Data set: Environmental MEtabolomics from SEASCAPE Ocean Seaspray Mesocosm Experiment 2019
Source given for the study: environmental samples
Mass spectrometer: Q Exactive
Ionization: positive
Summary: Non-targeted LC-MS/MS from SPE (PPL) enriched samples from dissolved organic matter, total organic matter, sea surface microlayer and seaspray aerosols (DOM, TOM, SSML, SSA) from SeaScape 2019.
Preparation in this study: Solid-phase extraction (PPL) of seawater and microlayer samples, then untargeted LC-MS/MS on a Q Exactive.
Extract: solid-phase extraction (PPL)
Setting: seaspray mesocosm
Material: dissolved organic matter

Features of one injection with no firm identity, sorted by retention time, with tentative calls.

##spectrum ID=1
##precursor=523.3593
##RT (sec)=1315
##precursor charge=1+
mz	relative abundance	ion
127.038	15	C6H7O3+
155.033	12	C7H7O4+
169.049	23	C8H9O4+
211.094	43	C9H16NaO4+
235.033	14
253.045	11
267.120	12	C12H20NaO5+
312.296	18
313.272	16	C19H37O3+
523.357	100	C28H52NaO7+ precursor
ID: Tentative composition C28H52NaO7+. Confidence 0.57.

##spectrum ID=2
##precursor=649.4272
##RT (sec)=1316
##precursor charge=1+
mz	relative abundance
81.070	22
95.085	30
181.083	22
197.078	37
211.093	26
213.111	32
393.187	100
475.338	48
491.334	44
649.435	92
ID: Low-mass fragments fit 95.085 C7H11+, 81.070 C6H9+. Ranked ion formulas (unconfirmed): C35H62NaO9+ (97% of fragment height).

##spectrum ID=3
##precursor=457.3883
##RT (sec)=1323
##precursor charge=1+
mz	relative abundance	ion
71.085	37	C5H11+
95.085	48	C7H11+
113.096	29	C7H13O+
121.101	59	C9H13+
139.111	46	C9H15O+
147.116	29	C11H15+
167.107	31	C10H15O2+
199.132	48	C11H19O3+
277.216	100
295.226	75
ID: Tentative composition C27H53O5+. Another ion of the same compound would help confirm this. Confidence 0.79.

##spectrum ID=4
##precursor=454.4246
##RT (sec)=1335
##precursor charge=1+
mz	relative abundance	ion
57.070	8	C4H9+
71.085	13	C5H11+
85.101	13	C6H13+
121.101	10	C9H13+
138.127	81	C9H16N+
166.122	36	C10H16NO+
184.133	100	C10H18NO2+
268.299	20	C18H38N+
270.315	98	C18H40N+
408.419	26	C27H54NO+
ID: Tentatively 10-(octadecylamino)-10-oxodecanoic acid, CCCCCCCCCCCCCCCCCCNC(=O)CCCCCCCCC(=O)O or a related isomer (C28H55NO3, [M+H]+). Likely class: Fatty Acyls. Confidence 0.65.
Structure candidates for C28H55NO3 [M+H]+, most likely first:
10-(octadecylamino)-10-oxodecanoic acid, CCCCCCCCCCCCCCCCCCNC(=O)CCCCCCCCC(=O)O, p=0.65
none of these, p=0.35

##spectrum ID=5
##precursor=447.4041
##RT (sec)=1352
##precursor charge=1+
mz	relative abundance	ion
57.070	14	C4H9+
71.085	23	C5H11+
85.101	23	C6H13+
89.059	100
97.101	5	C7H13+
107.070	10	C4H11O3+
130.086	4
133.086	37
151.096	4	C6H15O4+
195.122	7	C8H19O5+
ID: Tentatively 2-[2-[2-(2-octadecoxyethoxy)ethoxy]ethoxy]ethanol, CCCCCCCCCCCCCCCCCCOCCOCCOCCOCCO or a related isomer (C26H54O5, [M+H]+). Likely class: Organooxygen compounds. Confidence 0.53.
Structure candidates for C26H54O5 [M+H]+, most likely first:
2-[2-[2-(2-octadecoxyethoxy)ethoxy]ethoxy]ethanol, CCCCCCCCCCCCCCCCCCOCCOCCOCCOCCO, p=0.53
none of these, p=0.47

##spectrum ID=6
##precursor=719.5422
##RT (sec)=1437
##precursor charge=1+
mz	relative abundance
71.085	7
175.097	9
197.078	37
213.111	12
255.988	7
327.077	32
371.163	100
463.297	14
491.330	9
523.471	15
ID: Low-mass fragments fit 71.085 C5H11+.
